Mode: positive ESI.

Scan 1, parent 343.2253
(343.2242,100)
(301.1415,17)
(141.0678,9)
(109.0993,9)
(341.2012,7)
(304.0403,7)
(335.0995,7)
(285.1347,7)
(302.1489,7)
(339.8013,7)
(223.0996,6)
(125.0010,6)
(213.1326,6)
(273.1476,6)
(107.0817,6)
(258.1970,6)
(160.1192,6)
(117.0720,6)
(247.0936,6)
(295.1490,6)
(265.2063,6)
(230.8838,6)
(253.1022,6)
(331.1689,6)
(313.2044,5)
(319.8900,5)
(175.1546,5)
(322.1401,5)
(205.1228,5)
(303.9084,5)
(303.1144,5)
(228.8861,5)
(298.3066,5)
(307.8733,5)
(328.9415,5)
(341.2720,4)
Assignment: Tentative composition C20H32NaO3+. This ion alone may not settle the call. RT 394 s.

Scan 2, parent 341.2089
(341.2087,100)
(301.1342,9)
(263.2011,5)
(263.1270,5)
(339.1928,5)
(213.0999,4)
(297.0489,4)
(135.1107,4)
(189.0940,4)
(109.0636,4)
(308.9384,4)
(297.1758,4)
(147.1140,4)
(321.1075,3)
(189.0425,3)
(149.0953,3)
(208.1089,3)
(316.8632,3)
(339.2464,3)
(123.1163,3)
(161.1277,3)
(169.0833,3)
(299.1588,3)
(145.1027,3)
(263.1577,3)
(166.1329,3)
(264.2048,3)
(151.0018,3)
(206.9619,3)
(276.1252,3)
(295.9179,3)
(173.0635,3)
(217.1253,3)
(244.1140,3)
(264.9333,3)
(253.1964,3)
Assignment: Composition C20H30NaO3+; not identified further. This ion alone may not settle the call. RT 401 s.

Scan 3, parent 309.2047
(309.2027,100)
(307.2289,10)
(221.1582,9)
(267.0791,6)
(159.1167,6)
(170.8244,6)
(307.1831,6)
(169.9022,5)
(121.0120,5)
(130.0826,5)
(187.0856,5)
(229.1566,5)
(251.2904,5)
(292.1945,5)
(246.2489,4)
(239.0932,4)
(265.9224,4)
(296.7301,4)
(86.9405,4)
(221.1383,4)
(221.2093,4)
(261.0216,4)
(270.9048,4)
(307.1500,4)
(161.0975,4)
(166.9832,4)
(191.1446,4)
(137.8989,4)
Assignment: Composition C16H30NaO4+; not identified further. This scan alone may not settle the call. RT 409 s.

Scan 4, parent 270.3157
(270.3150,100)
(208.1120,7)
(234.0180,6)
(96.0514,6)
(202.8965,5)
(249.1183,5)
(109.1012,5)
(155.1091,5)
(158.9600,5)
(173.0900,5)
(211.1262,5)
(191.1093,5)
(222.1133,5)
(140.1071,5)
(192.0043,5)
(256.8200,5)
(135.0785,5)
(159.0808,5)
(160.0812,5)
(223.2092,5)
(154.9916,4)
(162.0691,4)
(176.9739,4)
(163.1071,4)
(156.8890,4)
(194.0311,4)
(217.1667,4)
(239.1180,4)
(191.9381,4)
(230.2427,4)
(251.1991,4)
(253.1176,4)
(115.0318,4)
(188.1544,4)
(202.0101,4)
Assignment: Tentative composition C18H40N+. RT 425 s.

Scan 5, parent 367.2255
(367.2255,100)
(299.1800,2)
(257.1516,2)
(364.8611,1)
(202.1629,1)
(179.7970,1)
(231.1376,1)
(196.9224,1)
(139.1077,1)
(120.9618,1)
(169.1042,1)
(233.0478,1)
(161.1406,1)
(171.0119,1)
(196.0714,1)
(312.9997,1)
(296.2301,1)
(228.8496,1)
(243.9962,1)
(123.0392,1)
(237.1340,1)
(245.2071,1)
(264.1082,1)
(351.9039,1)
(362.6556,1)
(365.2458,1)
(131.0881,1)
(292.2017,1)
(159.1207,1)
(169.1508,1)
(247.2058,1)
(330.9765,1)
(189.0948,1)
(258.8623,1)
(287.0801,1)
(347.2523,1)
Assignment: Tentative composition C22H32NaO3+. This ion alone may not settle the call. RT 440 s.

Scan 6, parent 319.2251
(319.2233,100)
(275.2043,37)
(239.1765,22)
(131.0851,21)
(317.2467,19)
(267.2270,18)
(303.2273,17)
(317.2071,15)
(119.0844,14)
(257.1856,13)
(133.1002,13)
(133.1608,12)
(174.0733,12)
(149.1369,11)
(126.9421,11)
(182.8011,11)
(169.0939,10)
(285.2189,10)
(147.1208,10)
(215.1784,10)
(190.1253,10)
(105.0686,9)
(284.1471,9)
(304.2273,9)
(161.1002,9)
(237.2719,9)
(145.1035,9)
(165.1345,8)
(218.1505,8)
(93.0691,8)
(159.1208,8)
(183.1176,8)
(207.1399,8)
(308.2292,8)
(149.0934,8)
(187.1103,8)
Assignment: Tentative composition C20H31O3+. Much of the strong signal is not assigned to this ion. RT 440 s.

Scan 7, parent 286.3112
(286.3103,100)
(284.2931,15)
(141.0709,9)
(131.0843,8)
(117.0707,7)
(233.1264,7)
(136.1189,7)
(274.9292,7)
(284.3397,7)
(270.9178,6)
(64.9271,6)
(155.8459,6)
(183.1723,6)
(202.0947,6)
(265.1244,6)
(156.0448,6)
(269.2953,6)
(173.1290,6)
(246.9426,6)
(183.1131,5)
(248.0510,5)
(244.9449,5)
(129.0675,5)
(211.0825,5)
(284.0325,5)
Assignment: Tentative composition C18H40NO+. This scan alone may not settle the call. RT 455 s.

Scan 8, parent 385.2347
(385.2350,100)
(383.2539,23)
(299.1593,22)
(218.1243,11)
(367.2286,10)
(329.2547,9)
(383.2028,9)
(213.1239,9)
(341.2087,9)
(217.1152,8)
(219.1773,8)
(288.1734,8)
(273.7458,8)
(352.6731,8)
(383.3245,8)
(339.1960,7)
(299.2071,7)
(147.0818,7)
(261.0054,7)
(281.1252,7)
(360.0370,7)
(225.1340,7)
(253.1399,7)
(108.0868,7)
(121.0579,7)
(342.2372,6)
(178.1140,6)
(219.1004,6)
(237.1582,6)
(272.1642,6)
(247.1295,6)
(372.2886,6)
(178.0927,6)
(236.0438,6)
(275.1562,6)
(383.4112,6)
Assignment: Tentative composition C22H34NaO4+. This scan alone may not settle the call. RT 462 s.

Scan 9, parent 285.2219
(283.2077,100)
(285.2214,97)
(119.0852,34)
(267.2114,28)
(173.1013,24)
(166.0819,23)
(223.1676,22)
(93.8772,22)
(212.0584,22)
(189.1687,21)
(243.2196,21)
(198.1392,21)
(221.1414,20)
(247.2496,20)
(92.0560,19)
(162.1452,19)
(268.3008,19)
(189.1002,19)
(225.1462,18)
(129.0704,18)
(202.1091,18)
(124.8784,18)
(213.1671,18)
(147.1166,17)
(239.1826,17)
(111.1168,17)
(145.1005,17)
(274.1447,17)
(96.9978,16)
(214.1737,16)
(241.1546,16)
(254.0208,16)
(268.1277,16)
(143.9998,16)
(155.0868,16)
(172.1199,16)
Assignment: Tentative composition C20H29O+. Much of the strong signal is not assigned to this ion. RT 467 s.

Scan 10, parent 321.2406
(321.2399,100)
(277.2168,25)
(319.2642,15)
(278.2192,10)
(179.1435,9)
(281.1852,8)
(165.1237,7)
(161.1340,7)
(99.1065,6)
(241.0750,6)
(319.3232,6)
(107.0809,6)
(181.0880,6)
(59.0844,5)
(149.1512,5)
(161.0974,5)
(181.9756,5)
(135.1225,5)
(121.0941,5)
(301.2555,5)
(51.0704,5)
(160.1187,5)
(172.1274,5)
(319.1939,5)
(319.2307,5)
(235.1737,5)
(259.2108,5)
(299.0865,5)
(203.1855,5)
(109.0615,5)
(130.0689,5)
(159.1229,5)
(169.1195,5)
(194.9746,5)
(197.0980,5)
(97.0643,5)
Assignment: Tentative composition C20H33O3+. This scan alone may not settle the call. RT 478 s.

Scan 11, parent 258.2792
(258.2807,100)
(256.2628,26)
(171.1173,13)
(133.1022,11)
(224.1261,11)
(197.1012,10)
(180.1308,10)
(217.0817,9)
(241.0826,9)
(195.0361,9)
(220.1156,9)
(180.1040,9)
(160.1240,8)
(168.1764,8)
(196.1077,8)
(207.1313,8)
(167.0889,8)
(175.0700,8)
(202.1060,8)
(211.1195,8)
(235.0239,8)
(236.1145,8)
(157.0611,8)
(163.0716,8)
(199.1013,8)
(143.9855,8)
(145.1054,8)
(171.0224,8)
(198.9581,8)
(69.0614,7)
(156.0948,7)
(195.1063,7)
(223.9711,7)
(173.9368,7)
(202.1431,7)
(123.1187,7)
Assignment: Tentative composition C16H36NO+. This scan alone may not settle the call. RT 484 s.

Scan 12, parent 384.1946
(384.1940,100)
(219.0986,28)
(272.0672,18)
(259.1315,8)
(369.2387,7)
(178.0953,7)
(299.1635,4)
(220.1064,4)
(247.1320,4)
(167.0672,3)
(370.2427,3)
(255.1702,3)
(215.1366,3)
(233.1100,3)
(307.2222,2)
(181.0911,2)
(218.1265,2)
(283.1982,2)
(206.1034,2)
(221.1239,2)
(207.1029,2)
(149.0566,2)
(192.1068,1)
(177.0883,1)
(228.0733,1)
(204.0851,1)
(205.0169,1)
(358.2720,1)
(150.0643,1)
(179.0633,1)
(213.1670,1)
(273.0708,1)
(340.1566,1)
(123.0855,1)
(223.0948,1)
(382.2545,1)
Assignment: Tentative composition C24H27NNaO2+. This scan alone may not settle the call. RT 486 s.

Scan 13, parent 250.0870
(232.0772,100) C16H10NO+
(203.0725,43)
(204.0806,34) C15H10N+
(139.0415,20)
(177.0691,17) C14H9+
(206.0984,16) C15H12N+
(233.0781,16)
(250.0846,16) precursor
(176.0633,14)
(121.0297,14) C7H5O2+
(181.0681,9)
(178.0761,8)
(70.0523,7)
(174.0444,7)
(106.0419,7)
(183.0418,7) C12H7O2+
(167.1222,7)
(220.1450,7)
(227.1335,7)
(154.0228,6)
(62.9901,6)
(205.0808,6)
(234.0727,6)
(239.0348,6)
(192.0511,6)
(119.0887,6)
(122.0301,6)
(183.0891,6)
(127.9914,6)
(207.0779,6) C15H11O+
(248.2112,6)
(105.0337,5) C7H5O+
(182.0993,5)
(195.0804,5) C14H11O+
(118.9475,5)
(175.0094,5)
Assignment: C16H12NO2+; most likely C16H11NO2 as [M+H]+. No structure assigned. Estimated probability 0.74. RT 486 s.
Structure candidates for C16H11NO2 [M+H]+, most likely first: 2-Cyano-3,3-diphenylacrylic acid, N#CC(C(=O)O)=C(c1ccccc1)c1ccccc1: 0.12; other: 0.88

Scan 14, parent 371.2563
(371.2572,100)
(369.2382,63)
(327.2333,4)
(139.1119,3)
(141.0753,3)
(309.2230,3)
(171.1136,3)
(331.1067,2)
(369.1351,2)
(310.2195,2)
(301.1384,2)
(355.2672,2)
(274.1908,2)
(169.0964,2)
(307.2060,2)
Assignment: Tentative composition C22H36NaO3+. This ion alone may not settle the call. RT 498 s.

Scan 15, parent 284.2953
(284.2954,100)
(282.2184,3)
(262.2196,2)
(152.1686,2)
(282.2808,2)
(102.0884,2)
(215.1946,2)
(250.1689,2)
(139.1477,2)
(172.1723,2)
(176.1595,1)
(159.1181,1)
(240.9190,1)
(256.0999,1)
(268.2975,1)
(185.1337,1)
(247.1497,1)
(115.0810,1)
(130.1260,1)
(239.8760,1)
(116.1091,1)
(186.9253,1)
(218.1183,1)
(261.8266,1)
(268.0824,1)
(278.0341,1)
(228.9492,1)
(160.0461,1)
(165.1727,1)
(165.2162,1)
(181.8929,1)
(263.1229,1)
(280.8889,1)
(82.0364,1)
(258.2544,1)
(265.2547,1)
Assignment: Tentative composition C18H38NO+. RT 532 s.

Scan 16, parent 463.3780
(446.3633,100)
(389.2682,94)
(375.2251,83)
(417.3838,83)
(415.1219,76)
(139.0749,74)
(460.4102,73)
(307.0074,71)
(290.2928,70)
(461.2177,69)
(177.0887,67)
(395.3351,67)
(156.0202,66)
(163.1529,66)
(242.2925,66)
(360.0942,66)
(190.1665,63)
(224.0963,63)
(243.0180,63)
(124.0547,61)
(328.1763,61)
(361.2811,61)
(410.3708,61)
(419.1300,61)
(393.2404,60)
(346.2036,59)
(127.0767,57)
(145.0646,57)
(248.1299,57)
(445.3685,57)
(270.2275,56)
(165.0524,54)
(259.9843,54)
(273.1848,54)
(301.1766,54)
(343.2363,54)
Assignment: Tentative composition C29H51O4+. This scan alone may not settle the call. Much of the strong signal is not assigned to this ion. RT 537 s.

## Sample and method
Species: Cyanobacteria
Mass spectrometer: maXis
Preparation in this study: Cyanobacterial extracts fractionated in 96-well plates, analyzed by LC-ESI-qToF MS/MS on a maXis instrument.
Method: LC-ESI-qToF MS/MS, maXis
Dataset: Cyanobacteria
